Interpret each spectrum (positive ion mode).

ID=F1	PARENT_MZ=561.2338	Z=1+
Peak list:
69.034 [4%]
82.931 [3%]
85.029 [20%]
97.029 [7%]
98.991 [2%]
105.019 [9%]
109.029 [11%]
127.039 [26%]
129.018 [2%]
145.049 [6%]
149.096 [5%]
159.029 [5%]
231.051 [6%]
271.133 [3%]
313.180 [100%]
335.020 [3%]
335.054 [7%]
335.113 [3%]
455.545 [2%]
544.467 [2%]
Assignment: Ranked ion formulas (unconfirmed): C29H37O11+, score 0.76. Assuming C29H37O11+: fragments: 313.180 C20H25O3+, 231.051 C9H11O7+, 159.029 C6H7O5+, 149.096 C10H13O+, 145.049 C6H9O4+, 127.039 C6H7O3+, 109.029 C6H5O2+, 105.019 C3H5O4+, 97.029 C5H5O2+, 85.029 C4H5O2+, 69.034 C4H5O+. Retention 380 s.

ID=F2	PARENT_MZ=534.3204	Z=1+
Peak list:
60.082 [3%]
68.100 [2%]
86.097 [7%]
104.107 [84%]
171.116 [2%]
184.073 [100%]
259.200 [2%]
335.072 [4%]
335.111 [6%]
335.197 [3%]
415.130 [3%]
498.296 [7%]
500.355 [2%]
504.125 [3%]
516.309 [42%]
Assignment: Likely the lipid PC 18:2 (C26H48NO8P, [M+H]+). (p = 0.87). Retention 391 s.
Peak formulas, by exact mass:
- 86.097 C5H12N+
- 104.107 C5H14NO+
- 184.073 C5H15NO4P+
- 516.309 C26H47NO7P+ (loss of H2O)

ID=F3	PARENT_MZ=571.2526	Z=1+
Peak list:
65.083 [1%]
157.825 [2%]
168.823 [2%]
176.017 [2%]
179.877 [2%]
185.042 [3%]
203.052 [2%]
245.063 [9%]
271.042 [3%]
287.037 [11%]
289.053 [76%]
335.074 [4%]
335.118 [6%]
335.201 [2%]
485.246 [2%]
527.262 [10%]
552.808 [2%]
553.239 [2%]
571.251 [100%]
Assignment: Tentative composition C29H40NaO10+. A better scan would help confirm this. (p = 0.70). Retention 403 s.
Peak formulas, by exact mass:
- 245.063 C8H14NaO7+
- 271.042 C9H12NaO8+
- 287.037 C9H12NaO9+
- 289.053 C9H14NaO9+
- 335.074 C14H16NaO8+
- 527.262 C28H40NaO8+ (loss of CO2)
- 571.251 precursor

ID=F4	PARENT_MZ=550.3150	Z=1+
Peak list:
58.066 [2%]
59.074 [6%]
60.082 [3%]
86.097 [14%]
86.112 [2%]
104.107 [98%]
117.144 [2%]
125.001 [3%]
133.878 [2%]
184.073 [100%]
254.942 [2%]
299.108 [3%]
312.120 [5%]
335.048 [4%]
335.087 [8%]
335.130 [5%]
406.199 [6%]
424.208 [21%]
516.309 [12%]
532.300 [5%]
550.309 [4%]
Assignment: A weak lead: LPC 18:3;O2, C26H48NO9P, [M+H]+. (p = 0.77). Retention 403 s.
Peak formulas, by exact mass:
- 86.097 C5H12N+
- 104.107 C5H14NO+
- 184.073 C5H15NO4P+
- 406.199 C18H33NO7P+
- 550.309 precursor

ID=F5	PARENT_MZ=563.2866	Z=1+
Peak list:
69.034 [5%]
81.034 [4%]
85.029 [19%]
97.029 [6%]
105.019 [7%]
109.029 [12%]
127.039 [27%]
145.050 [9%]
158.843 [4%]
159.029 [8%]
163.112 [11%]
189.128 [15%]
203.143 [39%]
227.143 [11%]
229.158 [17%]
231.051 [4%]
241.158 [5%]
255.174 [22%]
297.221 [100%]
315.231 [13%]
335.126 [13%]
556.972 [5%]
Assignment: Tentative composition C30H43O10+. (p = 0.51). Retention 414 s.
Peak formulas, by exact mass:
- 69.034 C4H5O+
- 85.029 C4H5O2+
- 97.029 C5H5O2+
- 105.019 C3H5O4+
- 109.029 C6H5O2+
- 127.039 C6H7O3+
- 145.050 C6H9O4+
- 159.029 C6H7O5+
- 163.112 C11H15O+
- 189.128 C13H17O+
- 203.143 C14H19O+
- 227.143 C16H19O+
- 229.158 C16H21O+
- 255.174 C18H23O+
- 297.221 C21H29O+
- 315.231 C21H31O2+

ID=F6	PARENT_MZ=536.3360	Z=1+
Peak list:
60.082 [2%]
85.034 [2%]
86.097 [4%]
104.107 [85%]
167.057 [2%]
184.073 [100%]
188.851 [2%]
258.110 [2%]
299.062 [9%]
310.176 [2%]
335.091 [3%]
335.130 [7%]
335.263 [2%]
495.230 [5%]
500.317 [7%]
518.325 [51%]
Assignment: A weak lead: LPC 18:2;O, C26H50NO8P, [M+H]+. (p = 0.93). Retention 415 s.
Peak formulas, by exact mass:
- 86.097 C5H12N+
- 104.107 C5H14NO+
- 184.073 C5H15NO4P+
- 518.325 C26H49NO7P+ (loss of H2O)

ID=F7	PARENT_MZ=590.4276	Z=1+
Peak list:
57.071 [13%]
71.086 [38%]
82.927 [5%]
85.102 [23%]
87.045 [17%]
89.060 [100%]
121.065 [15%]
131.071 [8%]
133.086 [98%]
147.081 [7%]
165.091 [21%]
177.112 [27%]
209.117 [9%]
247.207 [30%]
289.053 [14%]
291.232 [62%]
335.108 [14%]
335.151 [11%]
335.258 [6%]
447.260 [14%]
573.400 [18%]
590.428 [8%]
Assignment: Tentatively CCCCCCCCCc1ccc(OCCOCCOCCOCCOCCOCCOCCOCCO)cc1 or a related isomer (C31H56O9, [M+NH4]+). Class: Phenol ethers. (p = 0.53). Retention 416 s.
Peak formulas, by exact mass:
- 57.071 C4H9+
- 71.086 C5H11+
- 85.102 C6H13+
- 87.045 C4H7O2+
- 121.065 C8H9O+
- 131.071 C6H11O3+
- 147.081 C10H11O+
- 165.091 C10H13O2+
- 209.117 C12H17O3+
- 247.207 C17H27O+
- 291.232 C19H31O2+
- 447.260 C22H39O9+
- 573.400 C31H57O9+ (loss of NH3)
- 590.428 precursor
Ranked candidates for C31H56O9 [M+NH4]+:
- CCCCCCCCCc1ccc(OCCOCCOCCOCCOCCOCCOCCOCCO)cc1: 0.42
- CCCCCCC(C)(C)c1ccc(OCCOCCOCCOCCOCCOCCOCCOCCO)cc1: 0.07
- CCC(C)CCC(CC)c1ccc(OCCOCCOCCOCCOCCOCCOCCOCCO)cc1: 0.03
- other: 0.48

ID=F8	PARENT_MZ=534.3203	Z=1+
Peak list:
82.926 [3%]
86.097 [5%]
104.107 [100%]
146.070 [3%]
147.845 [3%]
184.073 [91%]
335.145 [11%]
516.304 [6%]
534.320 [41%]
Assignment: Likely the lipid PC 18:2 (C26H48NO8P, [M+H]+). (p = 0.88). Retention 417 s.
Peak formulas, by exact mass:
- 86.097 C5H12N+
- 104.107 C5H14NO+
- 184.073 C5H15NO4P+
- 534.320 precursor

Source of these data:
Species: Pycnanthemum virginianum
Mass spectrometer: Orbitrap Fusion
Setting: botanical garden, adult live plants
Material: flower
Data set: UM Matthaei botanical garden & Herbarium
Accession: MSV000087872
